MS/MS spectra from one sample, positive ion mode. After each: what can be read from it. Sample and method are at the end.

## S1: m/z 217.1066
- > 60 %: 155.070 [C8H11O3+ (C2H6O2 lost)],173.081 [C8H13O4+ (C2H4O lost)],217.107 [precursor]
- 25–60 %: 83.050 [C5H7O+ (C5H10O4 lost)],111.044 [C6H7O2+ (C4H10O3 lost)]
- 5–25 %: 55.055 [C4H7+ (C6H10O5 lost)],87.044 [C4H7O2+ (C6H10O3 lost)],89.060 [C4H9O2+ (C6H8O3 lost)],101.060 [C5H9O2+ (C5H8O3 lost)],127.075 [C7H11O2+ (C3H6O3 lost)],129.055 [C6H9O3+ (C4H8O2 lost)],129.070,156.073,176.972,194.983,199.096 [C10H15O4+ (H2O lost)]
- ≤ 5 %: 113.060 [C6H9O2+ (C4H8O3 lost)],174.085
Assignment: [M+H]+ of C10H16O5; best candidate, uncertain: Lactone G (AA-DEG), O=C1CCCCC(=O)OCCOCCO1. tR 0.0 min.
Structure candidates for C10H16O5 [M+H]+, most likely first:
- Lactone G (AA-DEG), O=C1CCCCC(=O)OCCOCCO1, p=0.61
- other, p=0.39

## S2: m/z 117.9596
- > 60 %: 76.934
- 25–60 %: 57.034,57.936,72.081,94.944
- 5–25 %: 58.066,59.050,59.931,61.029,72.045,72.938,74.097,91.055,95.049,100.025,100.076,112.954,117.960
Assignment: Reads as inorganic or metal-containing ion. tR 0.1 min.

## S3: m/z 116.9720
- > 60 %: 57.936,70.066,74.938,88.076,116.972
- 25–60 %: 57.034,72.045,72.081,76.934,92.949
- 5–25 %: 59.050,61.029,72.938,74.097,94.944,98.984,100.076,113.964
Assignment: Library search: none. Formula: undetermined. tR 0.2 min.

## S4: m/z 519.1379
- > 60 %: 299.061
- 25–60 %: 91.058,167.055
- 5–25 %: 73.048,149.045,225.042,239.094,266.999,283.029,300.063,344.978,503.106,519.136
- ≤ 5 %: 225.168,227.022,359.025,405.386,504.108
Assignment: Reads as siloxane background ion. tR 0.2 min.

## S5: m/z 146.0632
- > 60 %: 55.055 [C4H7+ (C2H5NOS lost)],61.011 [C2H5S+ (C4H7NO lost)],72.081 [C4H10N+ (C2H2OS lost)],128.951,146.063 [precursor]
- 25–60 %: 55.935,65.006 [CH5OS+ (C5H7N lost)],82.066 [C5H8N+ (CH4OS lost)],87.027 [C4H7S+ (C2H5NO lost)],98.060 [C5H8NO+ (CH4S lost)],99.044,101.042 [C5H9S+ (CH3NO lost)]
- 5–25 %: 75.027 [C3H7S+ (C3H5NO lost)],81.034 [C5H5O+ (CH7NS lost)],88.969,112.112,122.019,129.037 [C6H9OS+ (NH3 lost)]
Assignment: The ion is C6H12NOS+. tR 0.2 min.

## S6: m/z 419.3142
- > 60 %: 71.086 [C5H11+],149.023 [C8H5O3+]
- 25–60 %: 57.071 [C4H9+],85.102 [C6H13+]
- 5–25 %: 127.148 [C9H19+],275.162,293.174,419.315 [precursor]
- ≤ 5 %: 231.248
Assignment: C26H43O4+; most likely C26H42O4 as [M+H]+. No structure assigned. Class: Benzene and substituted derivatives. tR 0.5 min.
Structure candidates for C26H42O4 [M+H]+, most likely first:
- Diisononyl phthalate, CC(C)CCCCCCOC(=O)c1ccccc1C(=O)OCCCCCCC(C)C, p=0.30
- Bis(3,5,5-trimethylhexyl) phthalate, CC(CCOC(=O)c1ccccc1C(=O)OCCC(C)CC(C)(C)C)CC(C)(C)C, p=0.05
- bis(2,4-dimethylheptyl) benzene-1,2-dicarboxylate, CCCC(C)CC(C)COC(=O)c1ccccc1C(=O)OCC(C)CC(C)CCC, p=0.03
- other, p=0.62

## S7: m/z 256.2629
- > 60 %: 256.263 [precursor]
- 5–25 %: 57.071 [C4H9+ (C12H25NO lost)],88.076 [C4H10NO+ (C12H24 lost)]
- ≤ 5 %: 55.055 [C4H7+],67.055 [C5H7+ (C11H27NO lost)],69.071 [C5H9+ (C11H25NO lost)],71.086 [C5H11+ (C11H23NO lost)],72.938,74.061 [C3H8NO+ (C13H26 lost)],81.070 [C6H9+ (C10H25NO lost)],83.086 [C6H11+ (C10H23NO lost)],93.070 [C7H9+ (C9H25NO lost)],95.086 [C7H11+ (C9H23NO lost)],97.102 [C7H13+ (C9H21NO lost)],102.092 [C5H12NO+ (C11H22 lost)],109.101 [C8H13+ (C8H21NO lost)],149.133,233.922
Assignment: [M+H]+ of C16H33NO; probably Palmitamide, CCCCCCCCCCCCCCCC(N)=O or a near isomer. Class: Fatty Acyls. tR 0.5 min.
Structure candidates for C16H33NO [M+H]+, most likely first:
- Palmitamide, CCCCCCCCCCCCCCCC(N)=O, p=0.42
- other, p=0.58

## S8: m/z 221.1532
- > 60 %: 192.987,221.153 [precursor]
- 25–60 %: 57.071 [C4H9+ (C10H12O2 lost)],109.101 [C8H13+ (C6H8O2 lost)],111.081 [C7H11O+ (C7H10O lost)],121.065 [C8H9O+ (C6H12O lost)],136.996,153.091 [C9H13O2+ (C5H8 lost)],155.008,164.992,165.091 [C10H13O2+ (C4H8 lost)],175.148 [C13H19+ (CH2O2 lost)],193.159 [C13H21O+ (CO lost)],205.159
- 5–25 %: 55.055 [C4H7+ (C10H14O2 lost)],119.086 [C9H11+ (C5H10O2 lost)],137.096 [C9H13O+ (C5H8O lost)],202.970
Assignment: The ion is C14H21O2+. tR 0.5 min.

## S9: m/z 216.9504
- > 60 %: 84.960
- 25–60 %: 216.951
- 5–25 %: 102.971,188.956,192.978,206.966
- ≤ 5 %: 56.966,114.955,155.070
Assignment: Reads as inorganic or metal-containing ion. tR 0.6 min.

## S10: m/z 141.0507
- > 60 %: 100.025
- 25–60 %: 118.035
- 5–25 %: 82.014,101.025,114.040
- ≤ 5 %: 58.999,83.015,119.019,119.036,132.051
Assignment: Likely magnesium adduct ion: MgC4H9N2O2+. A better scan would help confirm this. tR 0.6 min.

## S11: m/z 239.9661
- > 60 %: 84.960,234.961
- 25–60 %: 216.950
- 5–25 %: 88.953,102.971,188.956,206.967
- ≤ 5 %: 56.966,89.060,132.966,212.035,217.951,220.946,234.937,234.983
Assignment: Reads as inorganic or metal-containing ion. tR 0.7 min.

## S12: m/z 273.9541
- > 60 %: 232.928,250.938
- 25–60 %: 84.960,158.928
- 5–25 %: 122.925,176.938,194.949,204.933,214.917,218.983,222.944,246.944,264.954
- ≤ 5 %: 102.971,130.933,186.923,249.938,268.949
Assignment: Reads as inorganic or metal-containing ion. tR 0.7 min.

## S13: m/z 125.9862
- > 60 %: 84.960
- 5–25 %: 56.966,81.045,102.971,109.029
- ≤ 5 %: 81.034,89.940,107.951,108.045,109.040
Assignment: Likely calcium adduct ion: CaC3H4NO2+. tR 0.7 min.

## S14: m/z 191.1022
- > 60 %: 62.061 [C2H8NO+ (C5H7NO3 lost)],84.045 [C4H6NO+ (C3H9NO3 lost)]
- 25–60 %: 128.071 [C6H10NO2+ (CH5NO2 lost)],174.076 [C7H12NO4+ (NH3 lost)]
- 5–25 %: 127.087 [C6H11N2O+ (CH2O2 + H2O lost)],130.050 [C5H8NO3+ (C2H7NO lost)],173.092 [C7H13N2O3+ (H2O lost)],191.102 [precursor]
Assignment: [M+H]+ of C7H14N2O4; best candidate, uncertain: n5-(2-hydroxyethyl)-l-glutamine, NC(CCC(=O)NCCO)C(=O)O. Class: Carboxylic acids and derivatives. tR 0.8 min.
Structure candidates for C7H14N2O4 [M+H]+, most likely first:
- n5-(2-hydroxyethyl)-l-glutamine, NC(CCC(=O)NCCO)C(=O)O, p=0.65
- 2-amino-5-(2-aminoethoxy)-5-oxopentanoic acid, NCCOC(=O)CCC(N)C(=O)O, p=0.12
- other, p=0.23

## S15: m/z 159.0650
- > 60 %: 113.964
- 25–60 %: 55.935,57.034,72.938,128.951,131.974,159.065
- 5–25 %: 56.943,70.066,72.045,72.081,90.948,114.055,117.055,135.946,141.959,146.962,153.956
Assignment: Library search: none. Formula: undetermined. Mass differences fit C2H2O to 117.055. Fragments with one fitting formula: 117.055 C5H9O3+, 114.055 C5H8NO2+. tR 0.9 min.

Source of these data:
Run type: pooled QC
Study: MetaboLights MTBLS1550 - GNPS Metabolomics analysis identifies metabolites associated with systemic acquired resistance in Arabidopsis
Repository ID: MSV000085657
